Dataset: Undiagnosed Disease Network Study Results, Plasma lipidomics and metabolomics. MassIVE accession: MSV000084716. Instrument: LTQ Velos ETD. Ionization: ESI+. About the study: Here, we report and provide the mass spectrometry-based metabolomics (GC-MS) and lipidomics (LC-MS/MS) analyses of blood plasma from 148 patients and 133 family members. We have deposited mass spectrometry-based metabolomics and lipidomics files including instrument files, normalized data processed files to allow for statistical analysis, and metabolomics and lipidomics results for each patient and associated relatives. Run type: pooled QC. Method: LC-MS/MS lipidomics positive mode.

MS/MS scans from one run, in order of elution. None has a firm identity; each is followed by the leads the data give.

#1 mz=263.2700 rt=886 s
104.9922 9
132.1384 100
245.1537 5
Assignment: Best ion formula, uncertain: C14H35N2O2+.
Peak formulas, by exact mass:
  132.1384 C7H18NO+ (loss of C7H17NO)

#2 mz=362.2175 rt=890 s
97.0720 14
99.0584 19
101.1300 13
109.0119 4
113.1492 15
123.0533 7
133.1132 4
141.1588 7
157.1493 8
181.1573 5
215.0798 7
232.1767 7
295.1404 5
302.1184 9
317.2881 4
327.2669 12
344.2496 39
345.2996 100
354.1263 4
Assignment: The ion is C17H32NO7+. This scan alone may not settle the call.

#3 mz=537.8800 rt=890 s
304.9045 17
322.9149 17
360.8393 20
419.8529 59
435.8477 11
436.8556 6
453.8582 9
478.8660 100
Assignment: Reads as inorganic or metal-containing ion.

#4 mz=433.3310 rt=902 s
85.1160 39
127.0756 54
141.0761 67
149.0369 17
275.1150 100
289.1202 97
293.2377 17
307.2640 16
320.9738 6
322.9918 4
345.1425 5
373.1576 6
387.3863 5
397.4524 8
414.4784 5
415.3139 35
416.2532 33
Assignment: Best ion formula, uncertain: C27H45O4+. Much of the strong signal is not assigned to this ion.

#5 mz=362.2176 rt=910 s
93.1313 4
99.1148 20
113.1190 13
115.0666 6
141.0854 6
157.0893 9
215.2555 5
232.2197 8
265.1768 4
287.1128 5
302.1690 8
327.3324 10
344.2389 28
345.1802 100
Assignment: The ion is C17H32NO7+. This scan alone may not settle the call.

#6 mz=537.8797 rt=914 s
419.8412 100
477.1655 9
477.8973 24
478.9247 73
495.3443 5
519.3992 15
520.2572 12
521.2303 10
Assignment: Reads as inorganic or metal-containing ion. This scan alone may not settle the call.

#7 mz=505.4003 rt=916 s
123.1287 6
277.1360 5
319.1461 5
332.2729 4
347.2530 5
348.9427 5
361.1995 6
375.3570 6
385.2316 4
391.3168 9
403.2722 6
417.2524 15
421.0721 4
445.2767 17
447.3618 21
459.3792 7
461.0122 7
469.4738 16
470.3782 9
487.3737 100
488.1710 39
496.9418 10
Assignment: Best ion formula, uncertain: C30H53N2O4+. This scan alone may not settle the call.

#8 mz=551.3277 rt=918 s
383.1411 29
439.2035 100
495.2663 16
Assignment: [M+H]+ of C34H47O4P; best candidate, uncertain: bis(2,4-ditert-butylphenyl) phenyl phosphate, CC(C)(C)c1ccc(OP(=O)(Oc2ccccc2)Oc2ccc(C(C)(C)C)cc2C(C)(C)C)c(C(C)(C)C)c1. Class: Organic phosphoric acids and derivatives.
Peak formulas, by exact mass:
  383.1411 C22H24O4P+ (loss of C12H24)
  439.2035 C26H32O4P+ (loss of C8H16)
  495.2663 C30H40O4P+ (loss of C4H8)
Ranked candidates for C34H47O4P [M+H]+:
  bis(2,4-ditert-butylphenyl) phenyl phosphate, CC(C)(C)c1ccc(OP(=O)(Oc2ccccc2)Oc2ccc(C(C)(C)C)cc2C(C)(C)C)c(C(C)(C)C)c1 (0.55)
  other (0.45)

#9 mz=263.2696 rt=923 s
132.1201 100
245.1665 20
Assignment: Best ion formula, uncertain: C14H35N2O2+. This scan alone may not settle the call. Much of the strong signal is not assigned to this ion.

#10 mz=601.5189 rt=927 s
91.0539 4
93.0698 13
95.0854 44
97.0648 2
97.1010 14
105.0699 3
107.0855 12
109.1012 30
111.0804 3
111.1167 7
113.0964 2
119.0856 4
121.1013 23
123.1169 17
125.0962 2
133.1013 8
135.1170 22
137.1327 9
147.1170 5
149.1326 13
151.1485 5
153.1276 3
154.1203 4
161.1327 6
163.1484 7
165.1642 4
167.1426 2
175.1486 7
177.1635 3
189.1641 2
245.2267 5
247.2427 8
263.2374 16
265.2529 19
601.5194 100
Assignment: C39H69O4+; most likely C39H70O5 as [M+H-H2O]+. No structure assigned.
Peak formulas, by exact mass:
  91.0539 C7H7+
  93.0698 C7H9+
  95.0854 C7H11+
  97.0648 C6H9O+
  97.1010 C7H13+
  105.0699 C8H9+
  107.0855 C8H11+
  109.1012 C8H13+
  111.0804 C7H11O+
  111.1167 C8H15+
  113.0964 C7H13O+
  119.0856 C9H11+
  121.1013 C9H13+
  123.1169 C9H15+
  125.0962 C8H13O+
  133.1013 C10H13+
  135.1170 C10H15+
  137.1327 C10H17+
  147.1170 C11H15+
  149.1326 C11H17+
  151.1485 C11H19+
  153.1276 C10H17O+
  161.1327 C12H17+
  163.1484 C12H19+
  165.1642 C12H21+
  167.1426 C11H19O+
  175.1486 C13H19+
  177.1635 C13H21+
  189.1641 C14H21+
  245.2267 C18H29+
  247.2427 C18H31+
  263.2374 C18H31O+
  265.2529 C18H33O+
  601.5194 precursor

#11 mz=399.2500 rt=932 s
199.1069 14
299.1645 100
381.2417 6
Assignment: The ion is C18H40O7P+. This scan alone may not settle the call.

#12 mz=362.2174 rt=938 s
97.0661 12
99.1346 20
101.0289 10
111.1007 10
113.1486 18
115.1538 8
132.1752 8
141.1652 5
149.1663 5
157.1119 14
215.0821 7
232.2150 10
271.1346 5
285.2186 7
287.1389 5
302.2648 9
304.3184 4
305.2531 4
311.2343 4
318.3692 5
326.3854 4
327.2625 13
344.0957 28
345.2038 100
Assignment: The ion is C17H32NO7+. This scan alone may not settle the call.

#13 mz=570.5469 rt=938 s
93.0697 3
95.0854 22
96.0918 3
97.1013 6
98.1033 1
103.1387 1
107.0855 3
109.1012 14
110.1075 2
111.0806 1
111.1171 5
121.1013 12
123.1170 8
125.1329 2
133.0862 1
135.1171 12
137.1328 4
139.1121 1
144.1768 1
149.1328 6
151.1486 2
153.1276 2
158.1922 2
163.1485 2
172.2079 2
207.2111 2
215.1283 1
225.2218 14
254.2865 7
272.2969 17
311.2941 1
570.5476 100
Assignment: Fragments with one fitting formula: 163.1485 C12H19+, 153.1276 C10H17O+, 151.1486 C11H19+, 149.1328 C11H17+, 137.1328 C10H17+, 135.1171 C10H15+, 125.1329 C9H17+, 123.1170 C9H15+, 121.1013 C9H13+, 111.1171 C8H15+, 109.1012 C8H13+, 107.0855 C8H11+, 97.1013 C7H13+, 95.0854 C7H11+, 93.0697 C7H9+.

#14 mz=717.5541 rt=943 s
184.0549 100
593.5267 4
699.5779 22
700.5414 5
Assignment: Best ion formula, uncertain: C39H78N2O7P+. This scan alone may not settle the call. Much of the strong signal is not assigned to this ion.

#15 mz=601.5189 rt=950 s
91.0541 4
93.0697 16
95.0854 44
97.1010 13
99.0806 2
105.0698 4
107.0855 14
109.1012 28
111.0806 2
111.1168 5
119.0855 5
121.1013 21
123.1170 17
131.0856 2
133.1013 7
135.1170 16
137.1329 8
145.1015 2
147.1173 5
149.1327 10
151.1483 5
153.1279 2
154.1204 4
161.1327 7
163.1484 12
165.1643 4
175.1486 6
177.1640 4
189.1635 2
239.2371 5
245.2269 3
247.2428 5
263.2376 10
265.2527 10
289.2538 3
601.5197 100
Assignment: C39H69O4+; most likely C39H70O5 as [M+H-H2O]+. No structure assigned.
Peak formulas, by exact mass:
  91.0541 C7H7+
  93.0697 C7H9+
  95.0854 C7H11+
  97.1010 C7H13+
  99.0806 C6H11O+
  105.0698 C8H9+
  107.0855 C8H11+
  109.1012 C8H13+
  111.0806 C7H11O+
  111.1168 C8H15+
  119.0855 C9H11+
  121.1013 C9H13+
  123.1170 C9H15+
  131.0856 C10H11+
  133.1013 C10H13+
  135.1170 C10H15+
  137.1329 C10H17+
  145.1015 C11H13+
  147.1173 C11H15+
  149.1327 C11H17+
  151.1483 C11H19+
  153.1279 C10H17O+
  161.1327 C12H17+
  163.1484 C12H19+
  165.1643 C12H21+
  175.1486 C13H19+
  177.1640 C13H21+
  189.1635 C14H21+
  239.2371 C16H31O+
  245.2269 C18H29+
  247.2428 C18H31+
  263.2376 C18H31O+
  265.2527 C18H33O+
  289.2538 C20H33O+
  601.5197 precursor
